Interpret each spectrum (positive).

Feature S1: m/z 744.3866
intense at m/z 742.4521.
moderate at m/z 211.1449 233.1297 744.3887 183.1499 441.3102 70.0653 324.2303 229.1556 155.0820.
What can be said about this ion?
Low-mass fragments fit 70.0653 C4H8N+. Possible markers: 70.0653 (proline immonium). Retention 6.6 min.

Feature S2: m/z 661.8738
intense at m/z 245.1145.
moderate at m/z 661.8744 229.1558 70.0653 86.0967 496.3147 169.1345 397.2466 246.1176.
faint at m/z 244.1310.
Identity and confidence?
Low-mass fragments fit 86.0967 C5H12N+, 70.0653 C4H8N+. Possible markers: 70.0653 (proline immonium). Retention 6.6 min.

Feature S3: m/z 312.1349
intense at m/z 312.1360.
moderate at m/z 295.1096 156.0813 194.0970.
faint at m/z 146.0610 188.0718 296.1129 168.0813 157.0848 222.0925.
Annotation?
Low-mass fragments fit 168.0813 C12H10N+. Retention 6.6 min.

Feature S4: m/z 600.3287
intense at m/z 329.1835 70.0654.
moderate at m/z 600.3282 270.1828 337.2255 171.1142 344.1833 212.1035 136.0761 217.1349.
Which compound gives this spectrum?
Low-mass fragments fit 136.0761 C8H10NO+, 70.0654 C4H8N+. Possible markers: 136.0761 (tyrosine immonium), 70.0654 (proline immonium). Retention 6.6 min.

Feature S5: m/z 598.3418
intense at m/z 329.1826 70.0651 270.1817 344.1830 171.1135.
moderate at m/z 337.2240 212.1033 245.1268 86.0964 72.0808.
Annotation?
Low-mass fragments fit 86.0964 C5H12N+, 72.0808 C4H10N+, 70.0651 C4H8N+. Possible markers: 86.0964 (leucine or isoleucine immonium), 70.0651 (proline immonium). Retention 6.6 min.

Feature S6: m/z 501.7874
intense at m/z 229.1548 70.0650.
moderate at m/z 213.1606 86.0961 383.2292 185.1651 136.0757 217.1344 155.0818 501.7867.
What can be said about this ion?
Low-mass fragments fit 155.0818 C7H11N2O2+, 136.0757 C8H10NO+, 86.0961 C5H12N+, 70.0650 C4H8N+. Possible markers: 136.0757 (tyrosine immonium), 86.0961 (leucine or isoleucine immonium), 70.0650 (proline immonium). Retention 6.7 min.

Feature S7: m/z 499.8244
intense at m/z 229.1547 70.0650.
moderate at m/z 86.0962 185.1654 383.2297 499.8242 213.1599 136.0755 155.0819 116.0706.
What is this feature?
Low-mass fragments fit 155.0819 C7H11N2O2+, 136.0755 C8H10NO+, 116.0706 C5H10NO2+, 86.0962 C5H12N+, 70.0650 C4H8N+. Possible markers: 136.0755 (tyrosine immonium), 86.0962 (leucine or isoleucine immonium), 70.0650 (proline immonium). Retention 6.7 min.

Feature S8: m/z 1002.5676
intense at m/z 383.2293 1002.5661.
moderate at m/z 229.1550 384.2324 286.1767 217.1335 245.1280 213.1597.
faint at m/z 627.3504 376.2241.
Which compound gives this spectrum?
Ion formula probably C52H76N9O11+. Estimated probability 0.56. Retention 6.7 min.
Annotated peaks: 213.1597 C11H21N2O2+; 217.1335 C13H17N2O+; 229.1550 C11H21N2O3+; 245.1280 C14H17N2O2+; 1002.5661 precursor

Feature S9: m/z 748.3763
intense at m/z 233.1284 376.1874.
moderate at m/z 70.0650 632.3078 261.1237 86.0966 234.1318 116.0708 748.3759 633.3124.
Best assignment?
Ion C39H51N6O9+, likely [M+H]+ of C39H50N6O9; structure open. The selected precursor is its M+1 isotope peak. Estimated probability 0.86. Retention 6.7 min.

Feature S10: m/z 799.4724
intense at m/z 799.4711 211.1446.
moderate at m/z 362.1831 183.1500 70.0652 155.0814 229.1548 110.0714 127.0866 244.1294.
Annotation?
Ion formula probably C40H63N8O9+. Estimated probability 0.68. Retention 6.7 min.
Annotated peaks: 70.0652 C4H8N+; 110.0714 C5H8N3+; 127.0866 C6H11N2O+; 155.0814 C7H11N2O2+; 183.1500 C10H19N2O+; 211.1446 C11H19N2O2+; 229.1548 C11H21N2O3+; 799.4711 precursor

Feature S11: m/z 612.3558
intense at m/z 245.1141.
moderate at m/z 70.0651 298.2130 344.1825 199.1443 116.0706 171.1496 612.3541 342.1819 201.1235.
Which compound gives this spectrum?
Low-mass fragments fit 171.1496 C9H19N2O+, 116.0706 C5H10NO2+, 70.0651 C4H8N+. Possible markers: 70.0651 (proline immonium). Retention 6.7 min.

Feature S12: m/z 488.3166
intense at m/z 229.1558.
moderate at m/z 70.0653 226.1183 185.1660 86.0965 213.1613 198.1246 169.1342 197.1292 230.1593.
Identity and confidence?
Low-mass fragments fit 86.0965 C5H12N+, 70.0653 C4H8N+. Possible markers: 86.0965 (leucine or isoleucine immonium), 70.0653 (proline immonium). Retention 6.7 min.

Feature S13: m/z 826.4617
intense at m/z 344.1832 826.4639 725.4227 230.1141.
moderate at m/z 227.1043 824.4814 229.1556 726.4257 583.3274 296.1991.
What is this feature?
No annotation. Retention 6.7 min.

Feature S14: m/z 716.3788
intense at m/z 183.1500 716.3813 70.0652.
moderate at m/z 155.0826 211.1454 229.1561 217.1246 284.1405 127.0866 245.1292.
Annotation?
Low-mass fragments fit 127.0866 C6H11N2O+, 70.0652 C4H8N+. Possible markers: 70.0652 (proline immonium). Retention 6.7 min.

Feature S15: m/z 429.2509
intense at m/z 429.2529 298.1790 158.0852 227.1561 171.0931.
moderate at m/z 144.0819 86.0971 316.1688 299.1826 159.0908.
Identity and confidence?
Unassigned. Retention 6.8 min.

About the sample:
Source: Burkholderia
Acquired on: impact
Preparation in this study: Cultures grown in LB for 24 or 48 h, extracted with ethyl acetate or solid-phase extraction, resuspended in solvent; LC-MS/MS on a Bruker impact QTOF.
Extract: solid-phase extraction
Strain: Burkholderia cenocepacia J2315
Genotype: hmgA variant
Medium: LB
Dataset: Burkholderia trimethoprim LB
Accession: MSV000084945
